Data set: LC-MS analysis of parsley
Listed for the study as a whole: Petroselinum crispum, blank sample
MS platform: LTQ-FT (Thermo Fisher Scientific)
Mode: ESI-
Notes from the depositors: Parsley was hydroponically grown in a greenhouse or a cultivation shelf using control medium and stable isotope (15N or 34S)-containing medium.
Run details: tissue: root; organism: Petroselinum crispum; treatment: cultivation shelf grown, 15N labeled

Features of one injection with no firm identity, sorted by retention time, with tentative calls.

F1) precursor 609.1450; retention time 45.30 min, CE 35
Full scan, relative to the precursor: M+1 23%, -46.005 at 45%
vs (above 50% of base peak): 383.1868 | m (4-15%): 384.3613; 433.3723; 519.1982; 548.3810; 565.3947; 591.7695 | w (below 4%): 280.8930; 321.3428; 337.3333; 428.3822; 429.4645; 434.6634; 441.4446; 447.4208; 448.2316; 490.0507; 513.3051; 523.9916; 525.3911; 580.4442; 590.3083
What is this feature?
Ion formula probably C27H29O16-. Likely class: Flavonoids. (p = 0.65)

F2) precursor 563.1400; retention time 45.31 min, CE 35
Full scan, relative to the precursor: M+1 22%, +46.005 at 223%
vs (above 50% of base peak): 269.0823 [C16H13O4-] | s (15-50%): 270.0601 | m (4-15%): 431.1914; 432.2438 | w (below 4%): 311.0863; 312.1685; 413.2704; 414.2437; 443.1793; 444.2028
What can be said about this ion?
Ion formula probably C26H27O14-. (p = 0.66).
Possible structures for C25H26O12 [M+HCOO]- (probability): 6'-Malonyl-3-Glu Medicarpin (NMR), COc1ccc2c(c1)OC1c3ccc(OC4OC(COC(=O)CC(=O)O)C(O)C(O)C4O)cc3OCC21 0.15; not listed 0.85

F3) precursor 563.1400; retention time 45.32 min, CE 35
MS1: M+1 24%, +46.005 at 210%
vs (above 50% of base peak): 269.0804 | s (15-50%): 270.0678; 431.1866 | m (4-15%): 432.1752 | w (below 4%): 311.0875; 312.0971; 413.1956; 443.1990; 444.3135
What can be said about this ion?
Composition C26H27O14-; not identified further. This scan alone may not settle the call.

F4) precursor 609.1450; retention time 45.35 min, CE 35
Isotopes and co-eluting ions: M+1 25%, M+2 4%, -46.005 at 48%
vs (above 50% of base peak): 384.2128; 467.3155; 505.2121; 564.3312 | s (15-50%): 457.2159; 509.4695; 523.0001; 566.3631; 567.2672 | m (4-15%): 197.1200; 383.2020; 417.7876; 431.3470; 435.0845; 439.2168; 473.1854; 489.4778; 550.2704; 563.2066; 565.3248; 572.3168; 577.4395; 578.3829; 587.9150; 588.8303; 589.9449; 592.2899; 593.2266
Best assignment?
Ion formula probably C27H29O16-. Much of the strong signal is not assigned to this ion.

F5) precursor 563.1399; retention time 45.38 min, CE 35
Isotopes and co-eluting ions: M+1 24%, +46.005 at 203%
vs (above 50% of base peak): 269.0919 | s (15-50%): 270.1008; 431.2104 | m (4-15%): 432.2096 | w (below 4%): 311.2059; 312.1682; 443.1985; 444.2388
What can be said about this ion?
Composition C26H27O14-; not identified further. This scan alone may not settle the call. Much of the strong signal is not assigned to this ion.

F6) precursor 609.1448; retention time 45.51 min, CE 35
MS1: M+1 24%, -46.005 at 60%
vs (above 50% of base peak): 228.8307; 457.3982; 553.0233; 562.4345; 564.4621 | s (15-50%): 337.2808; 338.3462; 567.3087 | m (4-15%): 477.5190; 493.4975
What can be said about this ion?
Ion formula probably C27H29O16-. Much of the strong signal is not assigned to this ion.

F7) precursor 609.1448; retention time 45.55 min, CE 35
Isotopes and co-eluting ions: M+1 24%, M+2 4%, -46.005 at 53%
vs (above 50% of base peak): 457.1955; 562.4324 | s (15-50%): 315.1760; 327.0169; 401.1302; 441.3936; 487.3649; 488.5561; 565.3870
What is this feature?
Ion formula probably C27H29O16-. This scan alone may not settle the call. Much of the strong signal is not assigned to this ion.

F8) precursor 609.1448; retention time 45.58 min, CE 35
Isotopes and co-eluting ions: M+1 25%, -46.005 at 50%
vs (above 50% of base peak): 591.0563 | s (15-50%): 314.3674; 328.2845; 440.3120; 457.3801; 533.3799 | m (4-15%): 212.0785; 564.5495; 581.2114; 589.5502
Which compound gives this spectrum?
Ion formula probably C27H29O16-. Another ion of the same compound would help confirm this. Much of the strong signal is not assigned to this ion.

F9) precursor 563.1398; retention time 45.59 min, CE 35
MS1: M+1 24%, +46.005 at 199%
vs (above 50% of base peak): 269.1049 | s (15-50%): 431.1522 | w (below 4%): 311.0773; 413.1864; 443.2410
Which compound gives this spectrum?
Ion formula probably C26H27O14-. This scan alone may not settle the call.

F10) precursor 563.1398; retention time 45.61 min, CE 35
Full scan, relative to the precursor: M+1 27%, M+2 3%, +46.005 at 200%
vs (above 50% of base peak): 269.0675 [C12H13O7-] | s (15-50%): 431.2411 | w (below 4%): 311.0712; 413.2576; 443.2511
Which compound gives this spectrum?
Ion formula probably C26H27O14-. This scan alone may not settle the call. (p = 0.72)

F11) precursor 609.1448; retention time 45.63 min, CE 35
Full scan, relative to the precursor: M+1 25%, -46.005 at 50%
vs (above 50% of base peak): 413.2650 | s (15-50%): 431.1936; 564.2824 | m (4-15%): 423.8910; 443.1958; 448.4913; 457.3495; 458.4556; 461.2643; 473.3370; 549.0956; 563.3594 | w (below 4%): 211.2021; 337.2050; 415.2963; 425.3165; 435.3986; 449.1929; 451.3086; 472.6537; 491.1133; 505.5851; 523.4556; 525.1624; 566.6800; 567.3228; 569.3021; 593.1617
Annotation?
Ion formula probably C27H29O16-. Another ion of the same compound would help confirm this. Much of the strong signal is not assigned to this ion.

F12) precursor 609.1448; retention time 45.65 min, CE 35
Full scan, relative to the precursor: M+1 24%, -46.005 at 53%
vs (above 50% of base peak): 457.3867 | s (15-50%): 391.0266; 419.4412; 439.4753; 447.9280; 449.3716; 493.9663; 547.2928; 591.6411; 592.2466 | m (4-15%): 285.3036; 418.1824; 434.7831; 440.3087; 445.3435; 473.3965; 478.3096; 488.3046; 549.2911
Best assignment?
Ion formula probably C27H29O16-. Much of the strong signal is not assigned to this ion.

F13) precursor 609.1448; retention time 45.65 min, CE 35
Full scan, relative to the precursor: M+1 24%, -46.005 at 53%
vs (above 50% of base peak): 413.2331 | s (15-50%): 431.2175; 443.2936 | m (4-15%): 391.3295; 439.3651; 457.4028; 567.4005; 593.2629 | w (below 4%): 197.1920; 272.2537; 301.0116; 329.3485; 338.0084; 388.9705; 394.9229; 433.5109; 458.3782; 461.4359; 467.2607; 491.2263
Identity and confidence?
Ion formula probably C27H29O16-. Another ion of the same compound would help confirm this. Much of the strong signal is not assigned to this ion.

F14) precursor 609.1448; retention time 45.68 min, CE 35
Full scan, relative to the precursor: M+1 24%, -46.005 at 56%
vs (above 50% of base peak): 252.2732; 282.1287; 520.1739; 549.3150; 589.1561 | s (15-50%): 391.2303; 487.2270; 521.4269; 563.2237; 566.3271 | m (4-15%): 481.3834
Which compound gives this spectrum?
Ion formula probably C27H29O16-. Another ion of the same compound would help confirm this. Much of the strong signal is not assigned to this ion.

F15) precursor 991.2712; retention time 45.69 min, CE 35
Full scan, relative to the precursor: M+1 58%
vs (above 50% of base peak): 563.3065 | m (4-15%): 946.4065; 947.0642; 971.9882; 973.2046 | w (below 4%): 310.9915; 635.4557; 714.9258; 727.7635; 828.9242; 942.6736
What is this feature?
Ion formula probably C45H51O25-.

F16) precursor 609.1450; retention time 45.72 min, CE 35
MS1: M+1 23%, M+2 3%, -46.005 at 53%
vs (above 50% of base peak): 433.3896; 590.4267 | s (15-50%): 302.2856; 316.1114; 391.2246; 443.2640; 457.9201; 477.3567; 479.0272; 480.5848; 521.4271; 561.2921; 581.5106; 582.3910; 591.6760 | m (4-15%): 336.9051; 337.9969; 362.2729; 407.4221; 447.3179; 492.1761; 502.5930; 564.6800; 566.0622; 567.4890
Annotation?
Ion formula probably C27H29O16-. Much of the strong signal is not assigned to this ion.

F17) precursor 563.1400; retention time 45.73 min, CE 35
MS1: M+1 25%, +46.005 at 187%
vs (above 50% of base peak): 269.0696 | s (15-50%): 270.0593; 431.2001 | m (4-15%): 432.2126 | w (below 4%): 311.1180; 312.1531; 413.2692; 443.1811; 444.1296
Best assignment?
Ion formula probably C26H27O14-. Another ion of the same compound would help confirm this. Much of the strong signal is not assigned to this ion.

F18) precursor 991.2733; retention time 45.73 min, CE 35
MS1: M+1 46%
vs (above 50% of base peak): 563.2170 [C21H39O17-] | m (4-15%): 972.1819 | w (below 4%): 490.4834; 527.1539; 795.5063; 942.5741; 947.6309; 961.6272; 967.3600; 975.6681
What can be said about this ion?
Ion formula probably C45H51O25-. (p = 0.56).
Possible structures for C43H48O23 [M+CH3COO]- (probability): COc1cc(C=CC(=O)OCC2OC(OC3C(Oc4c(-c5ccc(O)cc5)oc5cc(OC6OC(C)C(O)C(O)C6O)cc(O)c5c4=O)OC(CO)C(O)C3O)C(O)C(O)C2O)ccc1O (in silico) 0.11; not listed 0.89

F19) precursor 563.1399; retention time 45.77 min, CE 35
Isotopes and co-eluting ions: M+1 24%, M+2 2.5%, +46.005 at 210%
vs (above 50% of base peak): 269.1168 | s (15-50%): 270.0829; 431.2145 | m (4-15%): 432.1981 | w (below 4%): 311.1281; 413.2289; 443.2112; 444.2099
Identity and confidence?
Composition C26H27O14-; not identified further. This scan alone may not settle the call.
